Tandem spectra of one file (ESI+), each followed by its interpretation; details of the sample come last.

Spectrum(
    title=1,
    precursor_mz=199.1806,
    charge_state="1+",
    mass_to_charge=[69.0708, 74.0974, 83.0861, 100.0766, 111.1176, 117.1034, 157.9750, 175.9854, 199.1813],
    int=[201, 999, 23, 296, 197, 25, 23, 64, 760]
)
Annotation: Low-mass fragments fit 111.1176 C8H15+, 100.0766 C5H10NO+, 74.0974 C4H12N+, 69.0708 C5H9+. Formula: undetermined. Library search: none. RT = 1.0 min

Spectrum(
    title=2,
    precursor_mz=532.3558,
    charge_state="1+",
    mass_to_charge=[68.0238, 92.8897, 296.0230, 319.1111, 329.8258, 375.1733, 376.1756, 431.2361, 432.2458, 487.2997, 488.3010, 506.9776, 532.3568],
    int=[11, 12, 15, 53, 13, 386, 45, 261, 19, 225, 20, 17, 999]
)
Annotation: Formula: undetermined. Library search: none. RT = 1.1 min

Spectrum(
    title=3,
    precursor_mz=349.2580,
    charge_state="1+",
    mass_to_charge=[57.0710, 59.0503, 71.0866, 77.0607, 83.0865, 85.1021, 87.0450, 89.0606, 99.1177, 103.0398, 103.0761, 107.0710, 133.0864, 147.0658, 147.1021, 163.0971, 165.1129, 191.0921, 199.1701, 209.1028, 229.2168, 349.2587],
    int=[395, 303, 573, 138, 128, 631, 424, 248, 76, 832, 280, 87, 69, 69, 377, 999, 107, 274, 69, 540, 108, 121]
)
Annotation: Probably not a sample metabolite as such: magnesium adduct ion, MgC18H35N3O2+. Estimated probability 0.54. RT = 1.3 min

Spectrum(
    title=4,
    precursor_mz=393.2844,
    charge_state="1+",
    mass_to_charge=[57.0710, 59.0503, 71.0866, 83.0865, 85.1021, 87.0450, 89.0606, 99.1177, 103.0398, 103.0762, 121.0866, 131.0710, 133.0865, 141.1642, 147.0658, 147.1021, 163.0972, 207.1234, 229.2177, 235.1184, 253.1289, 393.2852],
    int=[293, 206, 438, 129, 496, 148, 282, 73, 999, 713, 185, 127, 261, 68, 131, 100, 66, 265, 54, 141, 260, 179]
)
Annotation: Low-mass fragments fit 147.1021 C7H15O3+, 141.1642 C10H21+, 133.0865 C6H13O3+, 131.0710 C6H11O3+, 121.0866 C5H13O3+, 103.0762 C5H11O2+, 103.0398 C4H7O3+, 99.1177 C7H15+, 89.0606 C4H9O2+, 87.0450 C4H7O2+, 85.1021 C6H13+, 83.0865 C6H11+, 71.0866 C5H11+. Often a marker: 133.0865 (polyethylene glycol unit), 89.0606 (polyethylene glycol unit); isomers are possible. Formula: undetermined. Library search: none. RT = 1.4 min

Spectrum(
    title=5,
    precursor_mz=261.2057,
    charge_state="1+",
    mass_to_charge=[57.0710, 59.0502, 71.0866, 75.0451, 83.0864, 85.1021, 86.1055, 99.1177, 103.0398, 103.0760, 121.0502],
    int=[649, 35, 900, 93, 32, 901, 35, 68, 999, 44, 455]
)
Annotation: Low-mass fragments fit 103.0398 C4H7O3+, 99.1177 C7H15+, 85.1021 C6H13+, 75.0451 C3H7O2+, 71.0866 C5H11+. Formula: undetermined. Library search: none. RT = 1.4 min

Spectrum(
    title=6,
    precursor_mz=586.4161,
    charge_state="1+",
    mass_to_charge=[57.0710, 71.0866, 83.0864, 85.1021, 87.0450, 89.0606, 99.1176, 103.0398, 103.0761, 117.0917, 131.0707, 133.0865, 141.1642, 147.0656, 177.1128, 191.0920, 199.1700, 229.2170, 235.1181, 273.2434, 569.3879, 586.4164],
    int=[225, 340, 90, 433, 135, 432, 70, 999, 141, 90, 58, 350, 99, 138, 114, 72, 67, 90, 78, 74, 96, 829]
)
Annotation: Low-mass fragments fit 141.1642 C10H21+, 133.0865 C6H13O3+, 131.0707 C6H11O3+, 117.0917 C6H13O2+, 103.0761 C5H11O2+, 103.0398 C4H7O3+, 99.1176 C7H15+, 89.0606 C4H9O2+, 87.0450 C4H7O2+, 85.1021 C6H13+, 83.0864 C6H11+, 71.0866 C5H11+. Often a marker: 133.0865 (polyethylene glycol unit), 89.0606 (polyethylene glycol unit); isomers are possible. Formula: undetermined. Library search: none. RT = 1.4 min

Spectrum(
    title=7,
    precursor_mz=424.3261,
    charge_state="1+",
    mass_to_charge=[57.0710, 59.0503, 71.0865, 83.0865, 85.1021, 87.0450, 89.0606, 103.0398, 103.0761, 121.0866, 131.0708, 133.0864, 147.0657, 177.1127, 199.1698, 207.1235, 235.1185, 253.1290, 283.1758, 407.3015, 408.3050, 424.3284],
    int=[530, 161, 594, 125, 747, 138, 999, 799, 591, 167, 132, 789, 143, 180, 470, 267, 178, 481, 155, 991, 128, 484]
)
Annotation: Low-mass fragments fit 133.0864 C6H13O3+, 131.0708 C6H11O3+, 121.0866 C5H13O3+, 103.0761 C5H11O2+, 103.0398 C4H7O3+, 89.0606 C4H9O2+, 87.0450 C4H7O2+, 85.1021 C6H13+, 83.0865 C6H11+, 71.0865 C5H11+. Often a marker: 133.0864 (polyethylene glycol unit), 89.0606 (polyethylene glycol unit); isomers are possible. Formula: undetermined. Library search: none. RT = 1.4 min

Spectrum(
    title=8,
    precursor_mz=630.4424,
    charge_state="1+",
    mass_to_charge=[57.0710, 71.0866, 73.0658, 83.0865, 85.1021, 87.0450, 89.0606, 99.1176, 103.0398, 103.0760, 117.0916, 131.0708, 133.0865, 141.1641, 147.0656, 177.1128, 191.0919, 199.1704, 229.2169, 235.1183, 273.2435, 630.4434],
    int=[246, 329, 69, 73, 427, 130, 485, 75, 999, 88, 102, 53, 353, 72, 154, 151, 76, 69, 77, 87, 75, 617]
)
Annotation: Low-mass fragments fit 141.1641 C10H21+, 133.0865 C6H13O3+, 131.0708 C6H11O3+, 117.0916 C6H13O2+, 103.0760 C5H11O2+, 103.0398 C4H7O3+, 99.1176 C7H15+, 89.0606 C4H9O2+, 87.0450 C4H7O2+, 85.1021 C6H13+, 83.0865 C6H11+, 73.0658 C4H9O+, 71.0866 C5H11+. Often a marker: 133.0865 (polyethylene glycol unit), 89.0606 (polyethylene glycol unit); isomers are possible. Formula: undetermined. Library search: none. RT = 1.4 min

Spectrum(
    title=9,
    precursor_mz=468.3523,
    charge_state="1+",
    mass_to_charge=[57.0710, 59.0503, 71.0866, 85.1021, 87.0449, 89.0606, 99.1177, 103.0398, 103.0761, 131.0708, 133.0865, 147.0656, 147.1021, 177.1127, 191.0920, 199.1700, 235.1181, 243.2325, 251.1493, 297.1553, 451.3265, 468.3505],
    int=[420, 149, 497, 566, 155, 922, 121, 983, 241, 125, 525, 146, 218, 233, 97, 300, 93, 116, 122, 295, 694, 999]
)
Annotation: Low-mass fragments fit 147.1021 C7H15O3+, 133.0865 C6H13O3+, 131.0708 C6H11O3+, 103.0761 C5H11O2+, 103.0398 C4H7O3+, 99.1177 C7H15+, 89.0606 C4H9O2+, 87.0449 C4H7O2+, 85.1021 C6H13+, 71.0866 C5H11+. Often a marker: 133.0865 (polyethylene glycol unit), 89.0606 (polyethylene glycol unit); isomers are possible. Formula: undetermined. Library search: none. RT = 1.4 min

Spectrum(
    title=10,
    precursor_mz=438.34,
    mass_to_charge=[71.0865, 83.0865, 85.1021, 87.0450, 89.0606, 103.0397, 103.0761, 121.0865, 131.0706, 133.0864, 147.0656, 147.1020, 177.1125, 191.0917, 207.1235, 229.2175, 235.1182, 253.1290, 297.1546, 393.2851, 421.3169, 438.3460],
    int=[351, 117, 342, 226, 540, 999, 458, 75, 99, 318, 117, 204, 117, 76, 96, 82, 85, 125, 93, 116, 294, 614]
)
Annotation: Low-mass fragments fit 133.0864 C6H13O3+, 121.0865 C5H13O3+, 103.0761 C5H11O2+, 103.0397 C4H7O3+, 89.0606 C4H9O2+, 87.0450 C4H7O2+, 85.1021 C6H13+, 83.0865 C6H11+, 71.0865 C5H11+. Often a marker: 133.0864 (polyethylene glycol unit), 89.0606 (polyethylene glycol unit); isomers are possible. Formula: undetermined. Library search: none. RT = 1.4 min

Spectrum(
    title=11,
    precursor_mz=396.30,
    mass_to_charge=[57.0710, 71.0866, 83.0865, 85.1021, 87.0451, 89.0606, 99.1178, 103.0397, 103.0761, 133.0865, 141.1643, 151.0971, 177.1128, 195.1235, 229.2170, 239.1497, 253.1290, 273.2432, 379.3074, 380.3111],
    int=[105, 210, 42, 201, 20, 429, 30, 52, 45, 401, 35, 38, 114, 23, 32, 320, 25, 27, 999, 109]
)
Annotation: Low-mass fragments fit 133.0865 C6H13O3+, 103.0397 C4H7O3+, 89.0606 C4H9O2+, 85.1021 C6H13+, 71.0866 C5H11+. Often a marker: 133.0865 (polyethylene glycol unit), 89.0606 (polyethylene glycol unit); isomers are possible. Formula: undetermined. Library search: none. RT = 1.4 min

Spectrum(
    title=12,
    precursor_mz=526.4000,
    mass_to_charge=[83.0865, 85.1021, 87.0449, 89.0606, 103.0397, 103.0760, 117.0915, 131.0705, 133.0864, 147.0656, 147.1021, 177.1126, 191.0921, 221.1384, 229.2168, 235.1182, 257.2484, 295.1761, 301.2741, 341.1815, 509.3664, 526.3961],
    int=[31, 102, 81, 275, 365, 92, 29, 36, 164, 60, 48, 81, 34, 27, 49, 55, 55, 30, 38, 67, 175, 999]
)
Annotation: Low-mass fragments fit 133.0864 C6H13O3+, 117.0915 C6H13O2+, 103.0760 C5H11O2+, 103.0397 C4H7O3+, 89.0606 C4H9O2+, 87.0449 C4H7O2+, 85.1021 C6H13+, 83.0865 C6H11+. Often a marker: 133.0864 (polyethylene glycol unit), 89.0606 (polyethylene glycol unit); isomers are possible. Formula: undetermined. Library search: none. RT = 1.4 min

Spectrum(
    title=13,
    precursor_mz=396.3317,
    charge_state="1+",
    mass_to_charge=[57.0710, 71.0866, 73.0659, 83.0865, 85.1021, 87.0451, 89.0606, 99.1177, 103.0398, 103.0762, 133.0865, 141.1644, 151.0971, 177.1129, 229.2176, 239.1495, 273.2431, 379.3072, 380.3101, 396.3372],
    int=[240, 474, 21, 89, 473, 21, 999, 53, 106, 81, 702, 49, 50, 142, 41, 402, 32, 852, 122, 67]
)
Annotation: Low-mass fragments fit 133.0865 C6H13O3+, 103.0762 C5H11O2+, 103.0398 C4H7O3+, 99.1177 C7H15+, 89.0606 C4H9O2+, 85.1021 C6H13+, 83.0865 C6H11+, 71.0866 C5H11+. Often a marker: 133.0865 (polyethylene glycol unit), 89.0606 (polyethylene glycol unit); isomers are possible. Formula: undetermined. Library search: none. RT = 1.4 min

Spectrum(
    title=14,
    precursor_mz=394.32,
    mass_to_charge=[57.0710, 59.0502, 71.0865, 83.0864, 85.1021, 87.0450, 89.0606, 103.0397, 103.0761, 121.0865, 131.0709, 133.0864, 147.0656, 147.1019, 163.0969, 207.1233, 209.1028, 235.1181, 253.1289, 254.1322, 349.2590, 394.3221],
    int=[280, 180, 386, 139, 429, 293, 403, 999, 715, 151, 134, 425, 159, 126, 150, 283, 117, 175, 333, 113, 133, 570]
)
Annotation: Low-mass fragments fit 133.0864 C6H13O3+, 131.0709 C6H11O3+, 121.0865 C5H13O3+, 103.0761 C5H11O2+, 103.0397 C4H7O3+, 89.0606 C4H9O2+, 87.0450 C4H7O2+, 85.1021 C6H13+, 83.0864 C6H11+, 71.0865 C5H11+, 59.0502 C3H7O+. Often a marker: 133.0864 (polyethylene glycol unit), 89.0606 (polyethylene glycol unit); isomers are possible. Formula: undetermined. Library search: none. RT = 1.5 min

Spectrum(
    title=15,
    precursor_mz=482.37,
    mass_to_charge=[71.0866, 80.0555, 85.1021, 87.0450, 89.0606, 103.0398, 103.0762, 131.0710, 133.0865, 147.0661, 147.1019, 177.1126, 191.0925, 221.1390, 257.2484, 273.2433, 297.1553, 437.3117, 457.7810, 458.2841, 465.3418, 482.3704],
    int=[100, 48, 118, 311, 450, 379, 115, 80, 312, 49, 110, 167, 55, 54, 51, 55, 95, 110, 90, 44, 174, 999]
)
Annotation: Low-mass fragments fit 133.0865 C6H13O3+, 131.0710 C6H11O3+, 103.0762 C5H11O2+, 103.0398 C4H7O3+, 89.0606 C4H9O2+, 87.0450 C4H7O2+, 85.1021 C6H13+, 71.0866 C5H11+. Often a marker: 133.0865 (polyethylene glycol unit), 89.0606 (polyethylene glycol unit); isomers are possible. Formula: undetermined. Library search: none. RT = 1.5 min

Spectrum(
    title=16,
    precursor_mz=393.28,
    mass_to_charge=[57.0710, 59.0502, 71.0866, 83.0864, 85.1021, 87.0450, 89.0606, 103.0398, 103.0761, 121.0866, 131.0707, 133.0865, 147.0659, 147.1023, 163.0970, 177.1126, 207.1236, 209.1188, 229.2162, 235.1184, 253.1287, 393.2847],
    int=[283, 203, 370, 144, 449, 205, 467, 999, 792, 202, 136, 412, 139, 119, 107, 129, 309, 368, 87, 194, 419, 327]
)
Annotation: Low-mass fragments fit 147.1023 C7H15O3+, 133.0865 C6H13O3+, 121.0866 C5H13O3+, 103.0761 C5H11O2+, 103.0398 C4H7O3+, 89.0606 C4H9O2+, 87.0450 C4H7O2+, 85.1021 C6H13+, 83.0864 C6H11+, 71.0866 C5H11+. Often a marker: 133.0865 (polyethylene glycol unit), 89.0606 (polyethylene glycol unit); isomers are possible. Formula: undetermined. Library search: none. RT = 1.5 min

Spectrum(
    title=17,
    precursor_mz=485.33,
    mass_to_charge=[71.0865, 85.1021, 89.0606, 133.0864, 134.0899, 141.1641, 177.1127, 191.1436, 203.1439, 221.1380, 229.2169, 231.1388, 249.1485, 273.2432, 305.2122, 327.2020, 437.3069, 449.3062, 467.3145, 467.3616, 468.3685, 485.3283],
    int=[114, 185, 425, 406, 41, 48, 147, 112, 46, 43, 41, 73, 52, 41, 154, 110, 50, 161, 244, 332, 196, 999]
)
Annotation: Low-mass fragments fit 141.1641 C10H21+, 133.0864 C6H13O3+, 89.0606 C4H9O2+, 85.1021 C6H13+, 71.0865 C5H11+. Often a marker: 133.0864 (polyethylene glycol unit), 89.0606 (polyethylene glycol unit); isomers are possible. Formula: undetermined. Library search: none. RT = 1.6 min

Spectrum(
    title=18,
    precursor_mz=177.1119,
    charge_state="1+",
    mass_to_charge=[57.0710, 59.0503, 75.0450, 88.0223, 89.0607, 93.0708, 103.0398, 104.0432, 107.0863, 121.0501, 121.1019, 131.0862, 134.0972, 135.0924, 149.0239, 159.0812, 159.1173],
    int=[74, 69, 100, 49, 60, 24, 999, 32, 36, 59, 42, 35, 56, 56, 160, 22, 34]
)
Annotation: Low-mass fragments fit 103.0398 C4H7O3+, 89.0607 C4H9O2+, 75.0450 C3H7O2+. Formula: undetermined. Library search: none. RT = 1.6 min

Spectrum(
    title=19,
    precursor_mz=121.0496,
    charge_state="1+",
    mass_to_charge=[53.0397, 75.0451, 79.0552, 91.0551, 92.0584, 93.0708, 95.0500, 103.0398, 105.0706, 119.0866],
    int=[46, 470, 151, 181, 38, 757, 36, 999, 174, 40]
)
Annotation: Low-mass fragments fit 103.0398 C4H7O3+, 75.0451 C3H7O2+. Formula: undetermined. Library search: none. RT = 1.6 min

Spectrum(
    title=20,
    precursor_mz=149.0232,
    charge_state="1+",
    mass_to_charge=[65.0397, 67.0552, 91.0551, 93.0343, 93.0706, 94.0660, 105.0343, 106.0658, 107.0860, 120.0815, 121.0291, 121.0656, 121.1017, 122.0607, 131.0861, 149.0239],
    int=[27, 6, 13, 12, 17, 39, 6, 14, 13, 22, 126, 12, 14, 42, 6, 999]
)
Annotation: Low-mass fragments fit 93.0343 C6H5O+. Formula: undetermined. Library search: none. RT = 1.6 min

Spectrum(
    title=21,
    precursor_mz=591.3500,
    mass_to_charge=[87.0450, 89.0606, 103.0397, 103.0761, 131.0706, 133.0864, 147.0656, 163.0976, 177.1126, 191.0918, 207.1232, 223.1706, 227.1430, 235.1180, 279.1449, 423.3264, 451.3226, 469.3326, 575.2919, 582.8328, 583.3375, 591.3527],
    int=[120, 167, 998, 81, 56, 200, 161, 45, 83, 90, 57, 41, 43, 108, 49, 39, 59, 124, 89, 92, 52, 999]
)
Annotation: Low-mass fragments fit 133.0864 C6H13O3+, 103.0761 C5H11O2+, 103.0397 C4H7O3+, 89.0606 C4H9O2+, 87.0450 C4H7O2+. Often a marker: 133.0864 (polyethylene glycol unit), 89.0606 (polyethylene glycol unit); isomers are possible. Formula: undetermined. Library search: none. RT = 1.6 min

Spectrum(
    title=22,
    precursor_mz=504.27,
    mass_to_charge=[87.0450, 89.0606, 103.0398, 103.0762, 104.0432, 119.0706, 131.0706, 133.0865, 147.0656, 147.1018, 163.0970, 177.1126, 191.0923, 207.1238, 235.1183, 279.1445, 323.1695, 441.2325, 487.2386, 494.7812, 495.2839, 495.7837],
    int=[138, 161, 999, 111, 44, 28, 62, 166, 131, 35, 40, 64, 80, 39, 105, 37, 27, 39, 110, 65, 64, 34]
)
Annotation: Low-mass fragments fit 133.0865 C6H13O3+, 103.0762 C5H11O2+, 103.0398 C4H7O3+, 89.0606 C4H9O2+, 87.0450 C4H7O2+. Often a marker: 133.0865 (polyethylene glycol unit), 89.0606 (polyethylene glycol unit); isomers are possible. Formula: undetermined. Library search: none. RT = 1.7 min

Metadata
Sample origin: Cellulomonas_sp
MS platform: Q Exactive
Preparation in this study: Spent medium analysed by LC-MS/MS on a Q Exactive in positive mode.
Method: Q Exactive, positive mode, LC-MS/MS
Material: spent medium
Treatment: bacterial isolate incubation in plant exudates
Strain: URHD0024
Title: Avena isolates exudates uptake
